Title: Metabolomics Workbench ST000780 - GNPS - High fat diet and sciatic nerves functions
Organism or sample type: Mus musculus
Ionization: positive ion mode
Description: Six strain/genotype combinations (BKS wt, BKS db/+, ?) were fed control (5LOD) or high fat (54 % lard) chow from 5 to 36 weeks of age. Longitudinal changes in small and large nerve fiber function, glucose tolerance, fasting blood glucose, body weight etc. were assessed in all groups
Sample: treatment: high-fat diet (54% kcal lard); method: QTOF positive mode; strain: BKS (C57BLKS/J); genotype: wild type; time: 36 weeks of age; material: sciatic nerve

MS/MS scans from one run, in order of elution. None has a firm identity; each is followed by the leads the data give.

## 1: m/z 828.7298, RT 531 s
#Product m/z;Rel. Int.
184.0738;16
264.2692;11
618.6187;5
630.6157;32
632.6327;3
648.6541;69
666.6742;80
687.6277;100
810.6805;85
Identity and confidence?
Composition C49H98NO8+; not identified further.

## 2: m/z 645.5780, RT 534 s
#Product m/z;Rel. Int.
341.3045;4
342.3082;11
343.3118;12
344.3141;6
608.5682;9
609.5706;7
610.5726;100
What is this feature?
Ion formula probably C42H77O4+. Confidence 0.66.
Candidates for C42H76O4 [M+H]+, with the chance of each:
CC(C)C1CCC(CC(O)CCC2CC(C(C)C)C3CC4(C)CC5(C)CC(C)C(C(C)O)C(O)C5(C)C(C)C4C(O)C3C2C)CC1, p=0.09
CCCCCCCCCCCCCCCCCCOC(=O)CCC(C)C1CCC2C3C(O)CC4CC(O)CCC4(C)C3CCC12C, p=0.04
none of these, p=0.87
Peak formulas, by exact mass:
341.3045: C21H41O3+
610.5726: C42H74O2+•

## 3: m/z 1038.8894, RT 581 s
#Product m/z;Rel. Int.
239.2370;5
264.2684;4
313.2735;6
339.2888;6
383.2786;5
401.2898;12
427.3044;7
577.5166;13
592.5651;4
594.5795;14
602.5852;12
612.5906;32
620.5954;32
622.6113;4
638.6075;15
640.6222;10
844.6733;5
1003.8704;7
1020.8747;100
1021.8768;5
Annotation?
Composition C62H120NO10+; not identified further.
